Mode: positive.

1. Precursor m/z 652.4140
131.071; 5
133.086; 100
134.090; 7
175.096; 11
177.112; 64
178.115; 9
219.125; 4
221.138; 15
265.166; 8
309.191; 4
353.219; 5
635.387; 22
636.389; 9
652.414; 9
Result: Likely HO-PEG14-OH, OCCOCCOCCOCCOCCOCCOCCOCCOCCOCCOCCOCCOCCOCCO (C28H58O15, [M+NH4]+). Likely class: Organooxygen compounds. Estimated probability 0.83. tR 4.2 min.
Fragment ions: 131.071 C6H11O3+; 133.086 C6H13O3+ (*CCOCCOCCO); 175.096 C8H15O4+; 177.112 C8H17O4+ (*CCOCCOCCOCCO); 221.138 C10H21O5+ (*CCOCCOCCOCCOCCO); 309.191 C14H29O7+ (*CCOCCOCCOCCOCCOCCOCCO); 635.387 C28H59O15+; 652.414 C28H62NO15+ (precursor)
Ranked candidates for C28H58O15 [M+NH4]+: HO-PEG14-OH, OCCOCCOCCOCCOCCOCCOCCOCCOCCOCCOCCOCCOCCOCCO, p=0.83; none of these, p=0.17

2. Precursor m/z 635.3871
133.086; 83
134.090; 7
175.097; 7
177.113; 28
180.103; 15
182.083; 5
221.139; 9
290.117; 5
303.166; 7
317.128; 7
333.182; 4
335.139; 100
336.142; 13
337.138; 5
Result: The ion is C28H59O15+. tR 4.2 min.

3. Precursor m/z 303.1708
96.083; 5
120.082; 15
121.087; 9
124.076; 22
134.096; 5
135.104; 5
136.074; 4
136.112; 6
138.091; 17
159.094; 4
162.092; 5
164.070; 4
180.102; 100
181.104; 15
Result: Tentative composition C17H23N2O3+. Estimated probability 0.53. tR 4.2 min.
Fragment ions: 124.076 C7H10NO+; 134.096 C9H12N+; 136.074 C8H10NO+; 136.112 C9H14N+; 138.091 C8H12NO+; 162.092 C10H12NO+; 180.102 C10H14NO2+

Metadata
Organisms in the study include: Homo sapiens, Rattus norvegicus
Acquired on: maXis
Preparation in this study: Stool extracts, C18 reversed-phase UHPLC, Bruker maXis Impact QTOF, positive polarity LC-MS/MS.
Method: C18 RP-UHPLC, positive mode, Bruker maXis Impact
Material: stool
Dataset: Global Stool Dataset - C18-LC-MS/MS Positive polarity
